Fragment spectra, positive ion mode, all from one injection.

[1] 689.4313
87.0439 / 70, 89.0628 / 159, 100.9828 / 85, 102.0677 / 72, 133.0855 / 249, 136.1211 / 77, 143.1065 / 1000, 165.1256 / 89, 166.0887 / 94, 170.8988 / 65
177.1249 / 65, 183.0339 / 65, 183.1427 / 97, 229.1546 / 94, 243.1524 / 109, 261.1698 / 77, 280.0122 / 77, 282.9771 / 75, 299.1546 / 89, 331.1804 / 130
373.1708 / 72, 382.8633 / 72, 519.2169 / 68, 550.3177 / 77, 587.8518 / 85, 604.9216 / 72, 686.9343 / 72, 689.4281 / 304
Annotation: Best ion formula, uncertain: C32H65O15+. Another ion of the same compound would help confirm this. Confidence 0.71. Retention 4.4 min.

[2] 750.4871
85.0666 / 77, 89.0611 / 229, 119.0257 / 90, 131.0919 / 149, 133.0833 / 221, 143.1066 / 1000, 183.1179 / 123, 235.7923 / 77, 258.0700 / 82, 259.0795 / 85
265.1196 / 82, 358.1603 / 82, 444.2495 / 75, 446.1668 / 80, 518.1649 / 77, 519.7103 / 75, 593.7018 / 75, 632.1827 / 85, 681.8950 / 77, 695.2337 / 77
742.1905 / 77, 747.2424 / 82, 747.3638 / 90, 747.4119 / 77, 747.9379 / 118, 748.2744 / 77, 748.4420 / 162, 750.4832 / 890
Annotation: Best ion formula, uncertain: C34H72NO16+. This scan alone may not settle the call. Retention 4.4 min.

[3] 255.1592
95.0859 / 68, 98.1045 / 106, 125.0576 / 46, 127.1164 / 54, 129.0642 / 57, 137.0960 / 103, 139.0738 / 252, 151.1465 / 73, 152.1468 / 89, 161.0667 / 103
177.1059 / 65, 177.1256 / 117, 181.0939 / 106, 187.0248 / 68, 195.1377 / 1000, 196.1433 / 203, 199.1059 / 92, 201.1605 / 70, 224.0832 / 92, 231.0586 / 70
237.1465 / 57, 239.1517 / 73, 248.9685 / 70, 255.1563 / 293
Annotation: Fragment formulas: 195.1377 C12H19O2+, 137.0960 C9H13O+, 95.0859 C7H11+. Best ion formula, uncertain: C14H23O4+. Confidence 0.70. Retention 4.4 min.

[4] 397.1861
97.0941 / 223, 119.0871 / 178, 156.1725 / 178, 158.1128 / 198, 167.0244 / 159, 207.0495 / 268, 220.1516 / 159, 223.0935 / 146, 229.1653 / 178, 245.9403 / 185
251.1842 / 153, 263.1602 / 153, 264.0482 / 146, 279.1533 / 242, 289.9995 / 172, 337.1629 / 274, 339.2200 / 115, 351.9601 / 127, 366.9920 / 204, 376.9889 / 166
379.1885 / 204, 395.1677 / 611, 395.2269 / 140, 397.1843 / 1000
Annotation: Best ion formula, uncertain: C20H29O8+. Another ion of the same compound would help confirm this. Retention 4.5 min.

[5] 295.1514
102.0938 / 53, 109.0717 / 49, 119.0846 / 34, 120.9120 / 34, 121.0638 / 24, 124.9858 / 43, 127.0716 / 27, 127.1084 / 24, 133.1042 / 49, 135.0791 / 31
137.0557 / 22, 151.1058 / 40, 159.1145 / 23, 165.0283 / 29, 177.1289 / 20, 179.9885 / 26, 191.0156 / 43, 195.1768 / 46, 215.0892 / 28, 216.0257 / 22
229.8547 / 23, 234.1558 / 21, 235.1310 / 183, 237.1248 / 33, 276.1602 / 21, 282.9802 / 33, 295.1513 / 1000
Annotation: Assigned ions: 215.0892 C8H16NaO5+, 121.0638 C8H9O+, 119.0846 C9H11+. Best ion formula, uncertain: C14H24NaO5+. Retention 4.5 min.

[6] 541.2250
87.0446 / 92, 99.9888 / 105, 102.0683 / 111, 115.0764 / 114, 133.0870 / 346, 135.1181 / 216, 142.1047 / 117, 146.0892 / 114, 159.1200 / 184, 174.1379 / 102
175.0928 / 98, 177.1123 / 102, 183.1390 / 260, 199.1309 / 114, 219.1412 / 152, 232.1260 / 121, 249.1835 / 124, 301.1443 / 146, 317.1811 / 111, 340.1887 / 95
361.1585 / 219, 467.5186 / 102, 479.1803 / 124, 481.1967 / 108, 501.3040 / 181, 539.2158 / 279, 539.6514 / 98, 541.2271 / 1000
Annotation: Small ions: 87.0446 C4H7O2+. Retention 4.5 min.

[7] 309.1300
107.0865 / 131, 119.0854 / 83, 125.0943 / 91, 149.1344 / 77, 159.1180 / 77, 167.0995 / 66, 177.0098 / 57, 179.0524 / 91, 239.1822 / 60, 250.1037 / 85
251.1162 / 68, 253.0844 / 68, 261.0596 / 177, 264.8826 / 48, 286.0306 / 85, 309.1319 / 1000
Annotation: Best ion formula, uncertain: C14H22NaO6+. This scan alone may not settle the call. Retention 4.5 min.

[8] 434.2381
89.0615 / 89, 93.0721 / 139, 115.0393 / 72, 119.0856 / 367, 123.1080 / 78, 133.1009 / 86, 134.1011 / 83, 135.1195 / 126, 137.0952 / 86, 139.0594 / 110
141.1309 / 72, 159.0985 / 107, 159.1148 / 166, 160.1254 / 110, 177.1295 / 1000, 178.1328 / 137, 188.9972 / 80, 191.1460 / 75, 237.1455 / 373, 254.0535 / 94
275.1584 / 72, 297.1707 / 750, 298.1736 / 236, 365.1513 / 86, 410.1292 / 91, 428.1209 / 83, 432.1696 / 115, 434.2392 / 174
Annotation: The ion is C20H36NO9+. This scan alone may not settle the call. Some main peaks are unassigned, so the spectrum may be mixed. Retention 4.5 min.

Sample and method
Species: Homo sapiens
Mass spectrometer: maXis impact HD
Study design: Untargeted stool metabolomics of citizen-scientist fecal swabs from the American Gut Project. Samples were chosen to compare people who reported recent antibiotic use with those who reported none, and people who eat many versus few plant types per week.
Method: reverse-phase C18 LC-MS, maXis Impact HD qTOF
Extract: 90% ethanol-water
Material: stool (fecal swab)
Data set: American Gut Phase 1 - Metabolomics
